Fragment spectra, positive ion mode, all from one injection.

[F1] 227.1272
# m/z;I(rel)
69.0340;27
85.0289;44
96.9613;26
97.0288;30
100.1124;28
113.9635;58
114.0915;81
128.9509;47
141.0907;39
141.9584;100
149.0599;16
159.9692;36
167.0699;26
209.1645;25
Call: C12H19O4+; most likely C12H18O4 as [M+H]+. No structure assigned. Some main peaks are unassigned, so the spectrum may be mixed. Elutes at 106 s.

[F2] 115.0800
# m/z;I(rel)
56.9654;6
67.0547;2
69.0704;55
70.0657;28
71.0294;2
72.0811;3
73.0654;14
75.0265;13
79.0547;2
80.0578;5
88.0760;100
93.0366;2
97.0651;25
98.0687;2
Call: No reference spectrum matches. No confident formula. Elutes at 106 s.

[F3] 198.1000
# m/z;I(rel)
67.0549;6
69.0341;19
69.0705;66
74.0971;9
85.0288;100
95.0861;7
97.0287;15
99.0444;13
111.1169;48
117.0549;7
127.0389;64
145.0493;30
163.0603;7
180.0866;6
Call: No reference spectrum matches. No confident formula. By mass alone: 95.0861 C7H11+, 74.0971 C4H12N+, 69.0705 C5H9+, 67.0549 C5H7+. Elutes at 107 s.

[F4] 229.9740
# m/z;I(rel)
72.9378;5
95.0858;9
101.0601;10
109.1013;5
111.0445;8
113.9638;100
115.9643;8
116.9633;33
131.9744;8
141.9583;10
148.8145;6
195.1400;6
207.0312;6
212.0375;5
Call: Likely inorganic or metal-containing ion. This scan alone may not settle the call. (p = 0.78). Elutes at 107 s.

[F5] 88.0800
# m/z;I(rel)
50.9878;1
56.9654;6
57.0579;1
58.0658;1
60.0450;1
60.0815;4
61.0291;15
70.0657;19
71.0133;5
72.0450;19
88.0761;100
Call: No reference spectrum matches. No confident formula. Elutes at 108 s.

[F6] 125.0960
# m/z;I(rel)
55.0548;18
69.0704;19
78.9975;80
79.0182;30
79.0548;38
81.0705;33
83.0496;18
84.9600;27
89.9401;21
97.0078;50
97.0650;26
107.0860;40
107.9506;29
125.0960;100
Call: Best ion formula, uncertain: C8H13O+. This scan alone may not settle the call. Elutes at 108 s.

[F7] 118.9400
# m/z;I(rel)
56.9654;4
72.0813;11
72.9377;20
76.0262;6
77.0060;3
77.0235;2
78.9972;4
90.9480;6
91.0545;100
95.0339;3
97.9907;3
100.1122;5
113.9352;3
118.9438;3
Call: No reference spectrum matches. No confident formula. Elutes at 109 s.

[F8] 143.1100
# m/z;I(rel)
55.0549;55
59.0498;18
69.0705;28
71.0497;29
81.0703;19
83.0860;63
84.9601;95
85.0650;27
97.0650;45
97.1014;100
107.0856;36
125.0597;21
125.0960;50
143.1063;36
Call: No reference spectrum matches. No confident formula. Elutes at 109 s.

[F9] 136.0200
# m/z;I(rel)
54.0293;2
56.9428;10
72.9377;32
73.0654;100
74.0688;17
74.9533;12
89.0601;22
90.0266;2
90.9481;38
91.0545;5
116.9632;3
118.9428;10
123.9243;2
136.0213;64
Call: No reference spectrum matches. No confident formula. Elutes at 109 s.

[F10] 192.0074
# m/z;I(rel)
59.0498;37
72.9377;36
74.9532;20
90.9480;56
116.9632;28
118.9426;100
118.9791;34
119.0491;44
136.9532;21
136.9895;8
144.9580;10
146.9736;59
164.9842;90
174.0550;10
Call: Likely inorganic or metal-containing ion. (p = 0.80). Elutes at 109 s.

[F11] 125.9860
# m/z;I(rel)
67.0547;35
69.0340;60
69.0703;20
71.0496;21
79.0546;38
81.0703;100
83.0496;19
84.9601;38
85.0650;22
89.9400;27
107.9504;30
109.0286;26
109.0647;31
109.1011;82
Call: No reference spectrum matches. No confident formula. Elutes at 109 s.

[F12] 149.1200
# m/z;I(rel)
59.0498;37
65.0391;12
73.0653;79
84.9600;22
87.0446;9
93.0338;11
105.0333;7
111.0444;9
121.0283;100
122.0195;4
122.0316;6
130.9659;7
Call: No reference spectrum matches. No confident formula. Elutes at 109 s.

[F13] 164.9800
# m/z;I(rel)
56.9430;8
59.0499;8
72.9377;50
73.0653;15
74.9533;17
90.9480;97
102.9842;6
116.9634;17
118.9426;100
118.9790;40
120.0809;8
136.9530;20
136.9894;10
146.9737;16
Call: Likely inorganic or metal-containing ion. (p = 0.80). Elutes at 110 s.

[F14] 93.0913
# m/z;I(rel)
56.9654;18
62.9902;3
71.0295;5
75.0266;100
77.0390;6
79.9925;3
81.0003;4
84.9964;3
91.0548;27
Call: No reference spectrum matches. No confident formula. Elutes at 110 s.

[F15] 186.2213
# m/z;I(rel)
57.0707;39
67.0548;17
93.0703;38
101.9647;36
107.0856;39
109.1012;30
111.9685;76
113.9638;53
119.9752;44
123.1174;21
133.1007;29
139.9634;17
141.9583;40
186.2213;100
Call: Composition C12H28N+; not identified further. Some main peaks are unassigned, so the spectrum may be mixed. Elutes at 112 s.

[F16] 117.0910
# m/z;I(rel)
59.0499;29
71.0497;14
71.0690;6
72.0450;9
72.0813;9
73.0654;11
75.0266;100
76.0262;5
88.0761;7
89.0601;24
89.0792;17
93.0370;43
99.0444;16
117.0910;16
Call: C6H13O2+; most likely C6H12O2 as [M+H]+. No structure assigned. Some main peaks are unassigned, so the spectrum may be mixed. Elutes at 112 s.

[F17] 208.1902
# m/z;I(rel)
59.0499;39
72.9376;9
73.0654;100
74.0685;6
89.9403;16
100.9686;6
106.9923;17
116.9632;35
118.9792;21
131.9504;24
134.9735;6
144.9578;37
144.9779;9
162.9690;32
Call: C10H26NO3+; most likely C10H22O3 as [M+NH4]+. No structure assigned. Some main peaks are unassigned, so the spectrum may be mixed. Elutes at 113 s.

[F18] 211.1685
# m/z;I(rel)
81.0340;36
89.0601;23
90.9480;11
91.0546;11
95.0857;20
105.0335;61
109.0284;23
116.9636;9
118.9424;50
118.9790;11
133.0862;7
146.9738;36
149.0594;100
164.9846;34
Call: C13H23O2+; most likely C13H22O2 as [M+H]+. No structure assigned. Some main peaks are unassigned, so the spectrum may be mixed. Elutes at 113 s.

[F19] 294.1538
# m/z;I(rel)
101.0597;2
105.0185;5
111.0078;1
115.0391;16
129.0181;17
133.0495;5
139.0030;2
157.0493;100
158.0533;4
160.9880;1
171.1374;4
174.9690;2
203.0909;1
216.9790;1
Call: [M+NH4]+ of C12H20O7, probably Triethyl citrate, CCOC(=O)CC(O)(CC(=O)OCC)C(=O)OCC. Likely class: Carboxylic acids and derivatives. (p = 0.88). Elutes at 113 s.
Ranked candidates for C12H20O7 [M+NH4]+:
Triethyl citrate, CCOC(=O)CC(O)(CC(=O)OCC)C(=O)OCC, p=88%
something else, p=12%
Peak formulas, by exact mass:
m/z 171.1374 C10H19O2+
m/z 157.0493 C7H9O4+
m/z 133.0495 C5H9O4+
m/z 129.0181 C5H5O4+
m/z 115.0391 C5H7O3+
m/z 105.0185 C3H5O4+

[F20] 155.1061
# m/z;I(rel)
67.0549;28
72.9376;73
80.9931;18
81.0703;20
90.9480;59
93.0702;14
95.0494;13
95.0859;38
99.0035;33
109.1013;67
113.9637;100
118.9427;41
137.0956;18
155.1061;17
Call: C9H15O2+; most likely C9H14O2 as [M+H]+. No structure assigned. Some main peaks are unassigned, so the spectrum may be mixed. Elutes at 114 s.

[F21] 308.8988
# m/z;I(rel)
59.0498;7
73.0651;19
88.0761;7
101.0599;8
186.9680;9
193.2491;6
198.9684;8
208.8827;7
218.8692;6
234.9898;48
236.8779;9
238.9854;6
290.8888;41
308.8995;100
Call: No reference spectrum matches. No confident formula. Losses from the precursor: H2O to 290.8888. By mass alone: 101.0599 C5H9O2+, 88.0761 C4H10NO+, 73.0651 C4H9O+, 59.0498 C3H7O+. Elutes at 114 s.

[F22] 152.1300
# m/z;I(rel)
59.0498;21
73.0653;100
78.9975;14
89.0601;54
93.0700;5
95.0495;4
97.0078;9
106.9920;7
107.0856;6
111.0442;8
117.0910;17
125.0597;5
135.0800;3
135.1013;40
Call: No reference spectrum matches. No confident formula. By mass alone: 107.0856 C8H11+, 93.0700 C7H9+. Elutes at 116 s.

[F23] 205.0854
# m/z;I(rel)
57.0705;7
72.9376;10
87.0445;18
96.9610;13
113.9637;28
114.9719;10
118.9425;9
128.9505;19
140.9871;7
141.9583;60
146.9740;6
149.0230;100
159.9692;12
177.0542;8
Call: [M+H-H2O]+ of C12H14O4, probably Monobutyl phthalate, CCCCOC(=O)c1ccccc1C(=O)O. Some main peaks are unassigned, so the spectrum may be mixed. Elutes at 116 s.

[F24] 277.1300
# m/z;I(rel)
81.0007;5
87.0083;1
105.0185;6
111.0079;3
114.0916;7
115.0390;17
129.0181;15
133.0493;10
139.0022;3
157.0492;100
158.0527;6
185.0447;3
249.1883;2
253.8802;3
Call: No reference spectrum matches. No confident formula. By mass alone: 115.0390 C5H7O3+, 114.0916 C6H12NO+, 105.0185 C3H5O4+. Elutes at 117 s.

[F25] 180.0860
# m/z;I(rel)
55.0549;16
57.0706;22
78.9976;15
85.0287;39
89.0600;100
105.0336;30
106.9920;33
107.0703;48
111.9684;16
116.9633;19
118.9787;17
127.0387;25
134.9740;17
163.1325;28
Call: C6H14NO5+; most likely C6H10O5 as [M+NH4]+. No structure assigned. (p = 0.82). Elutes at 117 s.
Ranked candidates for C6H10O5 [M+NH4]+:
1,6-anhydro-b-glucose, OC1C2COC(O2)C(O)C1O, p=39%
3,6-anhydro-galactose, OC1OC2COC(C1O)C2O, p=9%
conduritol b epoxide, OC1C(O)C(O)C2OC2C1O, p=4%
1,5-Anhydro-fructose, O=C1COC(CO)C(O)C1O, p=3%
something else, p=45%
Peak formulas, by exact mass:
m/z 127.0387 C6H7O3+ loss of 2 H2O + NH3
m/z 107.0703 C4H11O3+ loss of C2H3NO2
m/z 89.0600 C4H9O2+ loss of C2H5NO3
m/z 85.0287 C4H5O2+ loss of C2H9NO3
m/z 57.0706 C4H9+
m/z 55.0549 C4H7+

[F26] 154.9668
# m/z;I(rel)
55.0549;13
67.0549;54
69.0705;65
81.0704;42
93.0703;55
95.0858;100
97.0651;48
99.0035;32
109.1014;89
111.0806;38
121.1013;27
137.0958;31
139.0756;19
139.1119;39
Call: Probably not a sample metabolite as such: iron adduct ion, FeC4H5NO2+. This scan alone may not settle the call. (p = 0.86). Elutes at 118 s.

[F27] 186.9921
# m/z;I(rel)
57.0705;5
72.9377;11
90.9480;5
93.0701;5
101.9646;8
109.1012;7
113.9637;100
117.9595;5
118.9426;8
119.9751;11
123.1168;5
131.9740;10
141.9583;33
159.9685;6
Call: Likely inorganic or metal-containing ion. (p = 0.80). Elutes at 120 s.

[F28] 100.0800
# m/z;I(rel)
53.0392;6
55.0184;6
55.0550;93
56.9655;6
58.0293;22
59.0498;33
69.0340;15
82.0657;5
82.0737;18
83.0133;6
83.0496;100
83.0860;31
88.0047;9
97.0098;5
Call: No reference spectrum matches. No confident formula. Elutes at 120 s.

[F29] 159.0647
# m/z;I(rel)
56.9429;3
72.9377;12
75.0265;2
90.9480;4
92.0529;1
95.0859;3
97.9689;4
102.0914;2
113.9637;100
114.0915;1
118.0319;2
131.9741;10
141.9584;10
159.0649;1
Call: Composition C7H11O4+; not identified further. Possibly formed in the source. Some main peaks are unassigned, so the spectrum may be mixed. Elutes at 120 s.

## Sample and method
Listed for the study as a whole: Bacteria, Fungi
MS platform: Q Exactive Plus
Material: building material coupon swab
Setting: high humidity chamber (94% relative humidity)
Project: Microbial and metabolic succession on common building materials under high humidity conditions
Tags: metabolomics, built environment
